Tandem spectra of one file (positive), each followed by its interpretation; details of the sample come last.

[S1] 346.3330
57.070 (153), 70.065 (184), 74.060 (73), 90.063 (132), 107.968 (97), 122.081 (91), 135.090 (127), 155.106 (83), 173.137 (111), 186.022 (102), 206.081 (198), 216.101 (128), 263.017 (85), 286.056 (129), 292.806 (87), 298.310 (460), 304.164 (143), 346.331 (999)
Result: Tentative composition C20H44NO3+. The call may need more than this one scan.

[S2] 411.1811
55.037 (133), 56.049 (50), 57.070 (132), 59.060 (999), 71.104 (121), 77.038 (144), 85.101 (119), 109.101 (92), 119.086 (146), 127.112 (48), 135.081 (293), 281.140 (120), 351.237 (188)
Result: By mass alone: 135.081 C9H11O+, 119.086 C9H11+, 109.101 C8H13+, 85.101 C6H13+, 77.038 C6H5+, 59.060 C2H7N2+, 57.070 C4H9+.

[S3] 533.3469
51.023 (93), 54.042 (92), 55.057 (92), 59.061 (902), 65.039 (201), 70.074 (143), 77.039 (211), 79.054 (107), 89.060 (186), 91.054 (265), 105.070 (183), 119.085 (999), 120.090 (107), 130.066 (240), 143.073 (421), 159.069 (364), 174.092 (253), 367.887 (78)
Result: By mass alone: 130.066 C9H8N+, 119.085 C9H11+, 105.070 C8H9+, 91.054 C7H7+, 89.060 C4H9O2+, 79.054 C6H7+, 77.039 C6H5+, 65.039 C5H5+, 59.061 C2H7N2+, 51.023 C4H3+.

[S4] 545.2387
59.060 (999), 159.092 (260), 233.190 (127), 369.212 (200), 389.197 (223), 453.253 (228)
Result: By mass alone: 159.092 C10H11N2+, 59.060 C2H7N2+.

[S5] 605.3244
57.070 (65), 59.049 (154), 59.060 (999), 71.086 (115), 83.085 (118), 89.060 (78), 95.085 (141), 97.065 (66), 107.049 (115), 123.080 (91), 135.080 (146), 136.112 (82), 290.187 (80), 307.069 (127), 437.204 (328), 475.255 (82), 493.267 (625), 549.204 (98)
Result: By mass alone: 136.112 C9H14N+, 135.080 C9H11O+, 107.049 C7H7O+, 97.065 C6H9O+, 95.085 C7H11+, 89.060 C4H9O2+, 83.085 C6H11+, 71.086 C5H11+, 59.060 C2H7N2+, 59.049 C3H7O+, 57.070 C4H9+.

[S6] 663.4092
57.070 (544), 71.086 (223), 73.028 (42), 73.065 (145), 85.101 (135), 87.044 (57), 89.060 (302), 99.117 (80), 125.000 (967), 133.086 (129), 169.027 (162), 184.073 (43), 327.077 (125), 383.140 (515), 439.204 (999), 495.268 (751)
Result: Likely formula C30H63O13P ([M+H]+, ion C30H64O13P+). (p = 0.75).
Chance of each structure for C30H63O13P [M+H]+: CCCCCCCCCCCCOCCOCCOCCOCCOCCOCCOCCOCCOCCOP(=O)(O)O: 0.38 | tris[2-(2-butoxy-2-ethoxyethoxy)ethyl] phosphate, CCCCOC(COCCOP(=O)(OCCOCC(OCC)OCCCC)OCCOCC(OCC)OCCCC)OCC: 0.09 | other: 0.53
Peak assignments: m/z 57.070 C4H9+ | m/z 71.086 C5H11+ | m/z 73.028 C3H5O2+ | m/z 73.065 C4H9O+ | m/z 85.101 C6H13+ | m/z 87.044 C4H7O2+ | m/z 89.060 C4H9O2+ | m/z 99.117 C7H15+ | m/z 125.000 C2H6O4P+ | m/z 133.086 C6H13O3+ | m/z 169.027 C4H10O5P+

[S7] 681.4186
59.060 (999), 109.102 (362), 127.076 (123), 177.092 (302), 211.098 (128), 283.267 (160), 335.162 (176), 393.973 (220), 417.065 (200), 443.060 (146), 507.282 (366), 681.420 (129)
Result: By mass alone: 127.076 C7H11O2+, 109.102 C8H13+, 59.060 C2H7N2+.

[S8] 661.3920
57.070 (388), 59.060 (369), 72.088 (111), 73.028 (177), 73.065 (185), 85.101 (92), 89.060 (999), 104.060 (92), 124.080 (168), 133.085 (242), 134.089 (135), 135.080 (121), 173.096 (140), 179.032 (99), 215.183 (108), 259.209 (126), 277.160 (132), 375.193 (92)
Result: By mass alone: 135.080 C9H11O+, 89.060 C4H9O2+, 85.101 C6H13+, 73.065 C4H9O+, 73.028 C3H5O2+, 59.060 C2H7N2+, 57.070 C4H9+.
